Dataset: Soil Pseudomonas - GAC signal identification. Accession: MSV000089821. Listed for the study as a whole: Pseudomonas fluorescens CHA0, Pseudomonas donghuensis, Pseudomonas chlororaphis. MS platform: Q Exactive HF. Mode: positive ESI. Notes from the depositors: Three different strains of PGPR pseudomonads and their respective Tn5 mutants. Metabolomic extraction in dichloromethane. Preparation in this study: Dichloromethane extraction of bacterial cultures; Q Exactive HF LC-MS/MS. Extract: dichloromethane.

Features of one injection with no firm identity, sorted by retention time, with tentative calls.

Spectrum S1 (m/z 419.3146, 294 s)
#1 57.0705(49) <C4H9+>
#2 71.0861(100) <C5H11+>
#3 85.1015(38) <C6H13+>
#4 119.0848(4) <C9H11+>
#5 120.0885(5)
#6 149.0232(75) <C8H5O3+>
#7 303.3246(6)
#8 341.7808(5)
Result: Likely formula C26H42O4 ([M+H]+, ion C26H43O4+). Class: Benzene and substituted derivatives.
Chance of each structure for C26H42O4 [M+H]+: Diisononyl phthalate, CC(C)CCCCCCOC(=O)c1ccccc1C(=O)OCCCCCCC(C)C (30%) | Bis(3,5,5-trimethylhexyl) phthalate, CC(CCOC(=O)c1ccccc1C(=O)OCCC(C)CC(C)(C)C)CC(C)(C)C (5%) | bis(2,4-dimethylheptyl) benzene-1,2-dicarboxylate, CCCC(C)CC(C)COC(=O)c1ccccc1C(=O)OCC(C)CC(C)CCC (3%) | other (62%)

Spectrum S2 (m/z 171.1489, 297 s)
#1 55.0549(9) <C4H7+>
#2 72.0449(89) <C3H6NO+ (loss of C6H13N)>
#3 83.0860(24) <C6H11+ (loss of C3H8N2O)>
#4 89.0713(100) <C3H9N2O+ (loss of C6H10)>
#5 100.1120(2)
#6 113.1075(2)
#7 129.0700(3)
#8 142.1462(4)
#9 143.0858(4)
#10 171.1490(90) <C9H19N2O+ precursor>
Result: Likely formula C9H18N2O ([M+H]+, ion C9H19N2O+).
Chance of each structure for C9H18N2O [M+H]+: 3-Cyclohexyl-1,1-dimethylurea, CN(C)C(=O)NC1CCCCC1 (28%) | other (72%)

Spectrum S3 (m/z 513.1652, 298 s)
#1 193.1023(12) <C15H13+>
#2 219.2680(34)
#3 249.0655(100) <C15H9N2O2+>
#4 251.0800(11) <C12H13NO5+•>
#5 265.0593(36) <C12H11NO6+•>
#6 267.0760(46) <C15H11N2O3+>
#7 283.0704(15)
#8 431.1364(12) <C25H21NO6+•>
#9 441.1175(13)
#10 495.1542(26) <C29H23N2O6+ (loss of H2O)>
Result: Ion formula probably C29H25N2O7+. Another ion of the same compound would help confirm this.

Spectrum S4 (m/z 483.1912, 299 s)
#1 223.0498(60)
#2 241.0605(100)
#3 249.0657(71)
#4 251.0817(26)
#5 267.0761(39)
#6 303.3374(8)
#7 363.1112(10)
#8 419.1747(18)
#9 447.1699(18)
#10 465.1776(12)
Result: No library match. No formula scored well. Mass differences fit 2 H2O to 447.1699.

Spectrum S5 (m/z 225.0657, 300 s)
#1 179.0601(16) <C12H7N2+ (loss of CH2O2)>
#2 197.0705(2) <C12H9N2O+ (loss of CO)>
#3 207.0550(41) <C13H7N2O+ (loss of H2O)>
#4 225.0655(100) <C13H9N2O2+ precursor>
Result: Likely phenazine-1-carboxylic acid, O=C(O)c1cccc2nc3ccccc3nc12 (C13H8N2O2, [M+H]+). Class: Diazanaphthalenes.
Chance of each structure for C13H8N2O2 [M+H]+: phenazine-1-carboxylic acid, O=C(O)c1cccc2nc3ccccc3nc12 (90%) | other (10%)

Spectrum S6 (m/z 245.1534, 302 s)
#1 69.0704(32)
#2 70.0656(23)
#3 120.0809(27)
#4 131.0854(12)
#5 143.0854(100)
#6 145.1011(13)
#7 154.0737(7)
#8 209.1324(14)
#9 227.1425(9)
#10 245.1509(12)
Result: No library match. No formula scored well. Mass differences fit 2 H2O to 209.1324. By mass alone: 145.1011 C11H13+, 143.0854 C11H11+, 131.0854 C10H11+, 70.0656 C4H8N+. Possible markers: 70.0656 (proline immonium).

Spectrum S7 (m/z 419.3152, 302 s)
#1 57.0704(56) <C4H9+>
#2 71.0861(100) <C5H11+>
#3 85.1016(52) <C6H13+>
#4 149.0233(97) <C8H5O3+>
#5 303.3196(13)
#6 349.1116(6)
Result: Likely formula C26H42O4 ([M+H]+, ion C26H43O4+). Class: Benzene and substituted derivatives.
Chance of each structure for C26H42O4 [M+H]+: Diisononyl phthalate, CC(C)CCCCCCOC(=O)c1ccccc1C(=O)OCCCCCCC(C)C (30%) | Bis(3,5,5-trimethylhexyl) phthalate, CC(CCOC(=O)c1ccccc1C(=O)OCCC(C)CC(C)(C)C)CC(C)(C)C (5%) | bis(2,4-dimethylheptyl) benzene-1,2-dicarboxylate, CCCC(C)CC(C)COC(=O)c1ccccc1C(=O)OCC(C)CC(C)CCC (3%) | other (62%)

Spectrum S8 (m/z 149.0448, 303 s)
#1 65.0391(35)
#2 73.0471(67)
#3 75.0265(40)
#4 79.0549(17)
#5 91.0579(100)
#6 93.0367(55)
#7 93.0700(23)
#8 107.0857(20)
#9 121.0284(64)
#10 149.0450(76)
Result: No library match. No formula scored well.

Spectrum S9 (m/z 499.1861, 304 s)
#1 155.0853(6) <C12H11+>
#2 223.0863(8) <C14H11N2O+>
#3 225.0655(8) <C13H9N2O2+>
#4 249.0655(100) <C15H9N2O2+>
#5 251.0808(10) <C15H11N2O2+>
#6 267.0760(55) <C15H11N2O3+>
#7 427.1435(13) <C29H19N2O2+ (loss of H8O4)>
#8 445.1516(14) <C26H23NO6+•>
#9 463.1644(47) <C29H23N2O4+ (loss of 2 H2O)>
#10 481.1742(13)
Result: Ion formula probably C29H27N2O6+.

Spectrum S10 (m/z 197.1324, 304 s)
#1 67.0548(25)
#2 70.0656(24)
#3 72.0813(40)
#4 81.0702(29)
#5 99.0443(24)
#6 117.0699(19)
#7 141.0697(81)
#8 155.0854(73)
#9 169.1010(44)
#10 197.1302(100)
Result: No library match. No formula scored well. Mass differences fit C2H4 to 169.1010, C3H6 to 155.0854, C4H8 to 141.0697. By mass alone: 169.1010 C13H13+, 155.0854 C12H11+, 141.0697 C11H9+, 117.0699 C9H9+, 81.0702 C6H9+.

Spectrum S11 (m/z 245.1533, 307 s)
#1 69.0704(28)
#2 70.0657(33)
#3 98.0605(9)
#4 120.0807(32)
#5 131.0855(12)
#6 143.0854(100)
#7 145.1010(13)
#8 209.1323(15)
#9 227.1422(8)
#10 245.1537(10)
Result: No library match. No formula scored well. Mass differences fit 2 H2O to 209.1323. By mass alone: 145.1010 C11H13+, 143.0854 C11H11+, 131.0855 C10H11+, 70.0657 C4H8N+, 69.0704 C5H9+. Possible markers: 70.0657 (proline immonium).

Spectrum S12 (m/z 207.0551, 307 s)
#1 115.9643(3)
#2 133.9742(2)
#3 165.0699(5)
#4 165.1130(2)
#5 166.0776(2)
#6 179.0602(100) <C12H7N2+ (loss of CO)>
#7 179.0856(4)
#8 189.0372(2)
#9 197.0708(17)
#10 207.0548(17) <C13H7N2O+ precursor>
Result: Likely phenazine-1-carboxylic acid, O=C(O)c1cccc2nc3ccccc3nc12 (C13H8N2O2, [M+H-H2O]+). Class: Diazanaphthalenes. A better scan would help confirm this.
Chance of each structure for C13H8N2O2 [M+H-H2O]+: phenazine-1-carboxylic acid, O=C(O)c1cccc2nc3ccccc3nc12 (76%) | phenazin-1-yl formate, O=COc1cccc2nc3ccccc3nc12 (4%) | other (20%)

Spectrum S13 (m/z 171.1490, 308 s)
#1 55.0548(10) <C4H7+>
#2 72.0449(94) <C3H6NO+ (loss of C6H13N)>
#3 83.0860(25) <C6H11+ (loss of C3H8N2O)>
#4 89.0713(100) <C3H9N2O+ (loss of C6H10)>
#5 100.1123(2)
#6 113.1069(2)
#7 129.0698(4)
#8 142.1466(4)
#9 143.0852(6)
#10 171.1489(95) <C9H19N2O+ precursor>
Result: Likely formula C9H18N2O ([M+H]+, ion C9H19N2O+).
Chance of each structure for C9H18N2O [M+H]+: 3-Cyclohexyl-1,1-dimethylurea, CN(C)C(=O)NC1CCCCC1 (28%) | other (72%)

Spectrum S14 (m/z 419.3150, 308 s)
#1 57.0705(59) <C4H9+>
#2 71.0861(100) <C5H11+>
#3 83.9666(4)
#4 85.1016(46) <C6H13+>
#5 86.9726(5)
#6 149.0232(86) <C8H5O3+>
#7 169.1631(5)
#8 218.9779(5)
Result: Likely formula C26H42O4 ([M+H]+, ion C26H43O4+). Class: Benzene and substituted derivatives.
Chance of each structure for C26H42O4 [M+H]+: Diisononyl phthalate, CC(C)CCCCCCOC(=O)c1ccccc1C(=O)OCCCCCCC(C)C (30%) | Bis(3,5,5-trimethylhexyl) phthalate, CC(CCOC(=O)c1ccccc1C(=O)OCCC(C)CC(C)(C)C)CC(C)(C)C (5%) | bis(2,4-dimethylheptyl) benzene-1,2-dicarboxylate, CCCC(C)CC(C)COC(=O)c1ccccc1C(=O)OCC(C)CC(C)CCC (3%) | other (62%)

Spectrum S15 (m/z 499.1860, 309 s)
#1 223.0504(13) <C13H7N2O2+>
#2 223.0860(9) <C14H11N2O+>
#3 241.0598(12)
#4 249.0655(100) <C15H9N2O2+>
#5 251.0819(17) <C15H11N2O2+>
#6 267.0757(50) <C15H11N2O3+>
#7 427.1436(19) <C29H19N2O2+ (loss of H8O4)>
#8 445.1549(16) <C29H21N2O3+ (loss of 3 H2O)>
#9 463.1635(35)
#10 481.1725(14)
Result: Ion formula probably C29H27N2O6+.

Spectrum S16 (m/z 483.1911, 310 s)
#1 131.0491(29) <C9H7O+>
#2 169.1010(16) <C13H13+>
#3 249.0654(100) <C15H9N2O2+>
#4 251.0814(10) <C15H11N2O2+>
#5 267.0758(31) <C15H11N2O3+>
#6 295.0707(70) <C16H11N2O4+>
#7 363.1113(18) <C21H17NO5+•>
#8 419.1751(47) <C28H23N2O2+ (loss of CH2O2 + H2O)>
#9 447.1702(67) <C29H23N2O3+ (loss of 2 H2O)>
#10 465.1841(21)
Result: Ion formula probably C29H27N2O5+. Another ion of the same compound would help confirm this.

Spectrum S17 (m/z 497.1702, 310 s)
#1 193.0763(6) <C13H9N2+>
#2 225.0657(8) <C13H9N2O2+>
#3 249.0654(100) <C15H9N2O2+>
#4 267.0758(55) <C15H11N2O3+>
#5 415.1443(6) <C28H19N2O2+ (loss of CH6O4)>
#6 417.1599(6) <C28H21N2O2+ (loss of CH4O4)>
#7 433.1558(8) <C28H21N2O3+ (loss of CH2O2 + H2O)>
#8 443.1375(8)
#9 461.1489(27) <C29H21N2O4+ (loss of 2 H2O)>
#10 479.1588(11)
Result: Ion formula probably C29H25N2O6+.

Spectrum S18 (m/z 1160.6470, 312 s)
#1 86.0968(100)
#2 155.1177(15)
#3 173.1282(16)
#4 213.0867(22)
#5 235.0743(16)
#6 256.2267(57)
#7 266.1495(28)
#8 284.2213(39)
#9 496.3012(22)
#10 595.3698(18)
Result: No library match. No formula scored well. By mass alone: 173.1282 C8H17N2O2+, 155.1177 C8H15N2O+, 86.0968 C5H12N+. Possible markers: 86.0968 (leucine or isoleucine immonium).

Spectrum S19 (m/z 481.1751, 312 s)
#1 207.0915(19) <C14H11N2+>
#2 222.0782(25) <C14H10N2O+•>
#3 249.0656(36) <C15H9N2O2+>
#4 249.1017(24) <C16H13N2O+>
#5 251.0810(100) <C15H11N2O2+>
#6 267.0755(19)
#7 403.1426(12) <C24H21NO5+•>
#8 419.1766(13) <C28H23N2O2+ (loss of CH2O3)>
#9 445.1581(15)
#10 463.1700(12)
Result: Ion formula probably C29H25N2O5+.

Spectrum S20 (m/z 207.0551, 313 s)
#1 115.9637(3)
#2 165.0692(3)
#3 165.1129(2)
#4 178.0770(2)
#5 179.0602(100) <C12H7N2+ (loss of CO)>
#6 179.0861(3)
#7 189.0377(5)
#8 192.0931(6)
#9 197.0708(21)
#10 207.0551(18) <C13H7N2O+ precursor>
Result: Likely phenazine-1-carboxylic acid, O=C(O)c1cccc2nc3ccccc3nc12 (C13H8N2O2, [M+H-H2O]+). A better scan would help confirm this.
Chance of each structure for C13H8N2O2 [M+H-H2O]+: phenazine-1-carboxylic acid, O=C(O)c1cccc2nc3ccccc3nc12 (90%) | other (10%)

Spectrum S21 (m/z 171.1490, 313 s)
#1 55.0549(9) <C4H7+>
#2 72.0449(89) <C3H6NO+ (loss of C6H13N)>
#3 83.0860(25) <C6H11+ (loss of C3H8N2O)>
#4 89.0713(100) <C3H9N2O+ (loss of C6H10)>
#5 100.1123(3)
#6 113.1075(2)
#7 129.0700(4)
#8 142.1466(5)
#9 143.0854(6)
#10 171.1490(90) <C9H19N2O+ precursor>
Result: Likely formula C9H18N2O ([M+H]+, ion C9H19N2O+).
Chance of each structure for C9H18N2O [M+H]+: 3-Cyclohexyl-1,1-dimethylurea, CN(C)C(=O)NC1CCCCC1 (28%) | other (72%)

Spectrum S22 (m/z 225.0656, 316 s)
#1 141.0699(1)
#2 155.0854(1)
#3 169.1007(1)
#4 179.0602(17) <C12H7N2+ (loss of CH2O2)>
#5 181.1010(2)
#6 183.1169(1)
#7 197.0710(2) <C12H9N2O+ (loss of CO)>
#8 207.0550(43) <C13H7N2O+ (loss of H2O)>
#9 207.1147(2)
#10 225.0655(100) <C13H9N2O2+ precursor>
Result: Likely phenazine-1-carboxylic acid, O=C(O)c1cccc2nc3ccccc3nc12 (C13H8N2O2, [M+H]+). Class: Diazanaphthalenes.
Chance of each structure for C13H8N2O2 [M+H]+: phenazine-1-carboxylic acid, O=C(O)c1cccc2nc3ccccc3nc12 (90%) | other (10%)

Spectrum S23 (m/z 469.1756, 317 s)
#1 133.0647(13) <C9H9O+>
#2 195.0920(5) <C13H11N2+>
#3 206.0828(6)
#4 222.0780(6)
#5 223.0861(100) <C14H11N2O+>
#6 225.0664(5) <C13H9N2O2+>
#7 237.1028(5) <C15H13N2O+>
#8 249.0652(45) <C15H9N2O2+>
#9 267.0760(21) <C15H11N2O3+>
#10 355.1420(7)
Result: Ion formula probably C28H25N2O5+. Another ion of the same compound would help confirm this.

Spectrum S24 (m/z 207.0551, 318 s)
#1 115.9640(5)
#2 165.0691(2)
#3 165.1131(2)
#4 178.0777(2)
#5 179.0602(100) <C12H7N2+ (loss of CO)>
#6 179.0863(5)
#7 189.0370(4)
#8 192.0925(4)
#9 197.0710(21)
#10 207.0546(19) <C13H7N2O+ precursor>
Result: Likely phenazine-1-carboxylic acid, O=C(O)c1cccc2nc3ccccc3nc12 (C13H8N2O2, [M+H-H2O]+). Class: Diazanaphthalenes. A better scan would help confirm this.
Chance of each structure for C13H8N2O2 [M+H-H2O]+: phenazine-1-carboxylic acid, O=C(O)c1cccc2nc3ccccc3nc12 (76%) | phenazin-1-yl formate, O=COc1cccc2nc3ccccc3nc12 (4%) | other (20%)

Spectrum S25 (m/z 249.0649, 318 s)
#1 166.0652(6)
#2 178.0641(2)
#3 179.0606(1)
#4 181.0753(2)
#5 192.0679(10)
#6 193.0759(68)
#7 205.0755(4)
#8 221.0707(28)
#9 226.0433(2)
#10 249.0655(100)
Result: Likely calcium adduct ion: CaC9H13N4O2+.

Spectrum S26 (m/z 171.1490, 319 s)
#1 55.0549(10) <C4H7+>
#2 72.0449(97) <C3H6NO+ (loss of C6H13N)>
#3 83.0860(28) <C6H11+ (loss of C3H8N2O)>
#4 89.0713(100) <C3H9N2O+ (loss of C6H10)>
#5 100.1122(3)
#6 113.1072(1)
#7 129.0699(3)
#8 142.1456(4)
#9 143.0856(3)
#10 171.1490(96) <C9H19N2O+ precursor>
Result: Likely formula C9H18N2O ([M+H]+, ion C9H19N2O+).
Chance of each structure for C9H18N2O [M+H]+: 3-Cyclohexyl-1,1-dimethylurea, CN(C)C(=O)NC1CCCCC1 (28%) | other (72%)

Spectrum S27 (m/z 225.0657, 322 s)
#1 169.1012(1)
#2 179.0602(16) <C12H7N2+ (loss of CH2O2)>
#3 183.1167(1)
#4 197.0708(2) <C12H9N2O+ (loss of CO)>
#5 207.0551(40) <C13H7N2O+ (loss of H2O)>
#6 207.1146(1)
#7 225.0655(100) <C13H9N2O2+ precursor>
Result: Likely phenazine-1-carboxylic acid, O=C(O)c1cccc2nc3ccccc3nc12 (C13H8N2O2, [M+H]+). Class: Diazanaphthalenes.
Chance of each structure for C13H8N2O2 [M+H]+: phenazine-1-carboxylic acid, O=C(O)c1cccc2nc3ccccc3nc12 (90%) | other (10%)

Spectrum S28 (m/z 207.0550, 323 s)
#1 69.0704(1)
#2 83.0859(2)
#3 115.9643(5)
#4 133.9750(2)
#5 165.1132(3)
#6 179.0602(100) <C12H7N2+ (loss of CO)>
#7 179.0861(2)
#8 189.0374(3)
#9 197.0706(21)
#10 207.0550(19) <C13H7N2O+ precursor>
Result: Likely phenazine-1-carboxylic acid, O=C(O)c1cccc2nc3ccccc3nc12 (C13H8N2O2, [M+H-H2O]+). A better scan would help confirm this.
Chance of each structure for C13H8N2O2 [M+H-H2O]+: phenazine-1-carboxylic acid, O=C(O)c1cccc2nc3ccccc3nc12 (79%) | other (21%)

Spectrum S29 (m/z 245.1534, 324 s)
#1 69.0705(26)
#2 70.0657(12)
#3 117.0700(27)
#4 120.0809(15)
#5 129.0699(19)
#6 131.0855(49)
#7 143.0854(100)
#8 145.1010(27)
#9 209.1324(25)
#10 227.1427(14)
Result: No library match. No formula scored well. Mass differences fit H2O to 227.1427, 2 H2O to 209.1324. By mass alone: 145.1010 C11H13+, 143.0854 C11H11+, 131.0855 C10H11+, 129.0699 C10H9+, 117.0700 C9H9+.

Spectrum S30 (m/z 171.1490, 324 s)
#1 55.0549(12) <C4H7+>
#2 72.0449(86) <C3H6NO+ (loss of C6H13N)>
#3 83.0860(23) <C6H11+ (loss of C3H8N2O)>
#4 89.0713(100) <C3H9N2O+ (loss of C6H10)>
#5 100.1122(2)
#6 113.1074(2)
#7 129.0697(4)
#8 142.1463(4)
#9 143.0854(3)
#10 171.1490(86) <C9H19N2O+ precursor>
Result: Likely formula C9H18N2O ([M+H]+, ion C9H19N2O+).
Chance of each structure for C9H18N2O [M+H]+: 3-Cyclohexyl-1,1-dimethylurea, CN(C)C(=O)NC1CCCCC1 (28%) | other (72%)

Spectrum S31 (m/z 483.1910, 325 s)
#1 179.0603(3)
#2 197.0708(5) <C12H9N2O+>
#3 223.0499(42) <C13H7N2O2+>
#4 225.0659(2)
#5 241.0603(100) <C13H9N2O3+>
#6 249.0656(10) <C15H9N2O2+>
#7 267.0756(4)
#8 295.0717(3)
#9 465.1807(3)
#10 483.1924(2) <C29H27N2O5+ precursor>
Result: Ion formula probably C29H27N2O5+. Another ion of the same compound would help confirm this.

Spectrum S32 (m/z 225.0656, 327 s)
#1 179.0602(16) <C12H7N2+ (loss of CH2O2)>
#2 181.0763(1)
#3 197.0711(2) <C12H9N2O+ (loss of CO)>
#4 207.0550(40) <C13H7N2O+ (loss of H2O)>
#5 225.0655(100) <C13H9N2O2+ precursor>
Result: Likely phenazine-1-carboxylic acid, O=C(O)c1cccc2nc3ccccc3nc12 (C13H8N2O2, [M+H]+). Class: Diazanaphthalenes.
Chance of each structure for C13H8N2O2 [M+H]+: phenazine-1-carboxylic acid, O=C(O)c1cccc2nc3ccccc3nc12 (90%) | other (10%)

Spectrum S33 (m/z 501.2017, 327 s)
#1 105.0701(64) <C8H9+>
#2 249.0655(55) <C15H9N2O2+>
#3 251.0807(34)
#4 265.0604(36) <C15H9N2O3+>
#5 267.0761(39) <C15H11N2O3+>
#6 279.0755(30)
#7 437.1853(46) <C28H25N2O3+ (loss of CH2O2 + H2O)>
#8 447.1693(72) <C26H25NO6+•>
#9 465.1798(100)
#10 483.1910(24) <C29H27N2O5+ (loss of H2O)>
Result: Ion formula C29H29N2O6+; adduct and structure open.

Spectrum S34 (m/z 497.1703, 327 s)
#1 155.0854(5) <C12H11+>
#2 181.1009(9) <C14H13+>
#3 193.0762(6) <C13H9N2+>
#4 249.0654(100) <C15H9N2O2+>
#5 267.0760(47) <C15H11N2O3+>
#6 415.1440(7) <C28H19N2O2+ (loss of CH6O4)>
#7 433.1539(11) <C28H21N2O3+ (loss of CH2O2 + H2O)>
#8 443.1390(6) <C29H19N2O3+ (loss of 3 H2O)>
#9 461.1479(15)
#10 479.1593(7) <C29H23N2O5+ (loss of H2O)>
Result: Ion formula probably C29H25N2O6+.
